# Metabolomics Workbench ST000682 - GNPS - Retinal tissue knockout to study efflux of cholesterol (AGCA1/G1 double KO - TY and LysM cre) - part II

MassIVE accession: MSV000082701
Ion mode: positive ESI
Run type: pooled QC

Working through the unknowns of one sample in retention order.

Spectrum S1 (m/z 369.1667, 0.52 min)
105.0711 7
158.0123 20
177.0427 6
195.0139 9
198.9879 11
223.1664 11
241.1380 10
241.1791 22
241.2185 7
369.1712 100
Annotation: No confident match or formula.

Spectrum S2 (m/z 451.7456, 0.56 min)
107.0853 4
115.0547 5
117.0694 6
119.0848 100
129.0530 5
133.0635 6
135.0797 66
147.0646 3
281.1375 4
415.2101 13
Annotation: By mass alone: 119.0848 C9H11+, 117.0694 C9H9+.

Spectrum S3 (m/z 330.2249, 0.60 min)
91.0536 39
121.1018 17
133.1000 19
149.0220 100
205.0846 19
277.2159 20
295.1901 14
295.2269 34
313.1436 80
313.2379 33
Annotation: By mass alone: 121.1018 C9H13+, 91.0536 C7H7+.

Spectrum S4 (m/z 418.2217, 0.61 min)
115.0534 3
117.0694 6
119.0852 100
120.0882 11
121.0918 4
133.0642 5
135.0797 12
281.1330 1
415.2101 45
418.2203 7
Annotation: By mass alone: 119.0852 C9H11+, 117.0694 C9H9+.

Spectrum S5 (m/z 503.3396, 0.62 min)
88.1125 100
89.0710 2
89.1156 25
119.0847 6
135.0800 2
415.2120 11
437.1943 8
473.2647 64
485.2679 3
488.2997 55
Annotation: By mass alone: 119.0847 C9H11+, 88.1125 C5H14N+.

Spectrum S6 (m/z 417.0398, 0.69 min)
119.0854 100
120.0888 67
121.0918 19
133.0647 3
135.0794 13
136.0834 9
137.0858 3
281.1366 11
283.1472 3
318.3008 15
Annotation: By mass alone: 119.0854 C9H11+. Candidate ion formulas, none certain: C18H13N2O8S+ 0.13.

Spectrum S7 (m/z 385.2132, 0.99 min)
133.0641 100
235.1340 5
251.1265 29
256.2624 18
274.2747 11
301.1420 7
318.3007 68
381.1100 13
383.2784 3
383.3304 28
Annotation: Ion formula probably C22H29N2O4+. Much of the strong signal is not assigned to this ion.

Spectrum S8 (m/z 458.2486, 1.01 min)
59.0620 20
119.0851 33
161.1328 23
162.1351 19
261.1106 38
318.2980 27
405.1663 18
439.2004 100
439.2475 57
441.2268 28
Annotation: By mass alone: 161.1328 C12H17+, 119.0851 C9H11+.

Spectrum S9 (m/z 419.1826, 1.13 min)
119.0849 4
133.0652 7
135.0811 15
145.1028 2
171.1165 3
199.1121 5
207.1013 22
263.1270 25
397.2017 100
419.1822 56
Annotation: Ion formula probably C24H28NaO5+.

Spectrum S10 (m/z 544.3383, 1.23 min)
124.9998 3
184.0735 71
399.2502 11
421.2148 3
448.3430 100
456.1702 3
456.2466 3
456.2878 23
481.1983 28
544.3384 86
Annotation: Ion formula probably C26H52NNaO7P+.

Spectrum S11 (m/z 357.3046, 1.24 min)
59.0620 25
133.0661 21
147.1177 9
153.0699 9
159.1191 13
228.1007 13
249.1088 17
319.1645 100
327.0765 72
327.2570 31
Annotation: By mass alone: 147.1177 C11H15+.

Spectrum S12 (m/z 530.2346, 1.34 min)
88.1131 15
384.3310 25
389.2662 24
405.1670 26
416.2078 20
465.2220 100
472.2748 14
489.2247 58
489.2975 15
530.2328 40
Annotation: By mass alone: 88.1131 C5H14N+.

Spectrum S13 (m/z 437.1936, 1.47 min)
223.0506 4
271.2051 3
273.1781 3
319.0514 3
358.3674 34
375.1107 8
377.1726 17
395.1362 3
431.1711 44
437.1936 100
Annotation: Ion formula probably C24H30NaO6+.

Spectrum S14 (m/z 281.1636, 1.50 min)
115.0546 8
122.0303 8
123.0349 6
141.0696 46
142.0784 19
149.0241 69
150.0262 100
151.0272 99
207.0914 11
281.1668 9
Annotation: By mass alone: 141.0696 C11H9+, 115.0546 C9H7+.

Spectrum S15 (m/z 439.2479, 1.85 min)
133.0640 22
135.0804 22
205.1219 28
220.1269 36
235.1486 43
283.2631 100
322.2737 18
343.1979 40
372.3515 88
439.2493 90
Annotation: Unassigned.

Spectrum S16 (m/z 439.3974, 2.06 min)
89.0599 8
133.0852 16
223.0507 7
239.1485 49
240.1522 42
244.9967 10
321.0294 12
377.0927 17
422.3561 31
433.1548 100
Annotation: By mass alone: 89.0599 C4H9O2+.

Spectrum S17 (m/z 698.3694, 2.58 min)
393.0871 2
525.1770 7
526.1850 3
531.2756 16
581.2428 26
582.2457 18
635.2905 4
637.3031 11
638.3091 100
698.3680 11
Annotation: Candidate ion formulas, none certain: C42H52NO8+ 0.22.

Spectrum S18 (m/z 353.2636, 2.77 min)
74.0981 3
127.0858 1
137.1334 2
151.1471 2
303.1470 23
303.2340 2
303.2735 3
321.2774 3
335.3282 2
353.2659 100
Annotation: By mass alone: 137.1334 C10H17+.

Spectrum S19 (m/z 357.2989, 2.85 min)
59.0615 2
135.1183 3
247.2410 4 C18H31+
265.2518 6 C18H33O+ (loss of C3H8O3)
325.1671 4
325.2074 5
325.2718 100 C20H37O3+ (loss of CH4O)
339.2925 9
340.3316 4
357.2949 14
Annotation: Ion formula probably C21H41O4+. Confidence 0.58.

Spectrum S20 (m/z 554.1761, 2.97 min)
159.0649 30 C7H11O4+
223.0632 30
285.0111 13
299.0604 16
355.0694 49
371.0993 100
381.3008 44
433.1537 19
441.3262 13
518.3768 26
Annotation: Tentatively Aseripide, CC(C(=O)O)c1cccc(NC(=O)NCC(=O)N2C(C(=O)OC(C)(C)C)CSC2c2ccccc2F)c1 or a related isomer (C26H30FN3O6S, [M+Na]+). Confidence 0.60.
Candidates for C26H30FN3O6S [M+Na]+, with the chance of each: Aseripide, CC(C(=O)O)c1cccc(NC(=O)NCC(=O)N2C(C(=O)OC(C)(C)C)CSC2c2ccccc2F)c1, p=0.60; not listed, p=0.40

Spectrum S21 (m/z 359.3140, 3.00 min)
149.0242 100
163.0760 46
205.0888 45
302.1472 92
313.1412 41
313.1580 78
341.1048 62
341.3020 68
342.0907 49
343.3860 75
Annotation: Mass differences fit H2O to 341.3020.

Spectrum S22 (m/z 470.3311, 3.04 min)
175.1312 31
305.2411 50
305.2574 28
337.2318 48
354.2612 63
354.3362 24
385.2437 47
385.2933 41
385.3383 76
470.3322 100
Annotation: Unknown.

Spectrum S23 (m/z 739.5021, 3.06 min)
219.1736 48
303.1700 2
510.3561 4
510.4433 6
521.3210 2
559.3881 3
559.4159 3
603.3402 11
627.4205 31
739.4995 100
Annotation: Candidate ion formulas, none certain: C40H72N2O8P+ 0.09.

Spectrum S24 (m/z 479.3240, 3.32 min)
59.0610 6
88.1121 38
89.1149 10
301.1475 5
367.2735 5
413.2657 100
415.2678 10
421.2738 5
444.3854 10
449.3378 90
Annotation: By mass alone: 88.1121 C5H14N+, 59.0610 C2H7N2+.

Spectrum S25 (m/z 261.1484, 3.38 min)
98.9753 10
121.0325 5
140.0043 4
149.0232 100 C8H5O3+
149.1031 3
158.9703 5
204.9382 3
205.0837 5
Annotation: Ion formula probably C16H21O3+. Confidence 0.81.
Candidates for C16H22O4 [M+H-H2O]+, with the chance of each: Dibutyl phthalate, CCCCOC(=O)c1ccccc1C(=O)OCCCC, p=0.23; not listed, p=0.77

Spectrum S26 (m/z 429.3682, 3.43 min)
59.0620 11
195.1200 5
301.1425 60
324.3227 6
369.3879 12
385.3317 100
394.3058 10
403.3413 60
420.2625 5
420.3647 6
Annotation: Ion formula probably C24H49N2O4+. Another ion of the same compound would help confirm this. Much of the strong signal is not assigned to this ion.

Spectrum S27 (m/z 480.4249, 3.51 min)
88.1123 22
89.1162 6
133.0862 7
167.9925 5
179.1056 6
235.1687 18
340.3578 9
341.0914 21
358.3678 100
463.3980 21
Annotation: Mass differences fit NH3 to 463.3980. By mass alone: 133.0862 C6H13O3+, 88.1123 C5H14N+.

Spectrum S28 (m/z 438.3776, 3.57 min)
149.0216 27
267.2713 12
310.3112 40 C20H40NO+
313.1478 15
341.3043 100 C21H41O3+ (loss of C2H11NO3)
351.2343 17
359.3133 45 C21H43O4+ (loss of C2H9NO2)
376.3233 27
419.3804 24
436.3394 17
Annotation: Ion formula probably C23H52NO6+. This spectrum alone may not be enough to confirm it. Confidence 0.64.

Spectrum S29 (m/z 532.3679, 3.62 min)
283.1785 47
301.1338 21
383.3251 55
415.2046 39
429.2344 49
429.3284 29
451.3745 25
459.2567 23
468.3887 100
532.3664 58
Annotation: Unknown.

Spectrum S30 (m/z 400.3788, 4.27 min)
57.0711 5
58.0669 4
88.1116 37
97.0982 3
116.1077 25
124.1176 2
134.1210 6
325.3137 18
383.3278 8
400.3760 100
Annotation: By mass alone: 116.1077 C6H14NO+, 88.1116 C5H14N+.

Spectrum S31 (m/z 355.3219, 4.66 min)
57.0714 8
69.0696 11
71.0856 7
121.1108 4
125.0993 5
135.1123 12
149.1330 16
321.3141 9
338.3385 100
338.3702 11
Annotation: Ion formula probably C22H43O3+. Much of the strong signal is not assigned to this ion.

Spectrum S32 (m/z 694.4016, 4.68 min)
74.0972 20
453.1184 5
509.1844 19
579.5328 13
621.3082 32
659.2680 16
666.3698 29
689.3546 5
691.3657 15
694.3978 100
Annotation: Mass differences fit C2H4 to 666.3698. By mass alone: 74.0972 C4H12N+. Candidate ion formulas, none certain: C33H60NO14+ 0.19.

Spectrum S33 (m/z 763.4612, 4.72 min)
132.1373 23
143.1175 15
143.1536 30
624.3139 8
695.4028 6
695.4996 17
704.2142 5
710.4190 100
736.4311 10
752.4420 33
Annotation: By mass alone: 143.1536 C8H19N2+, 132.1373 C7H18NO+.

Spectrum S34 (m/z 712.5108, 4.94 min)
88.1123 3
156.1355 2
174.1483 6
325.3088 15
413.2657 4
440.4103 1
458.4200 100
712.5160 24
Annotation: Candidate ion formulas, none certain: C36H75NO10P+ 0.15.
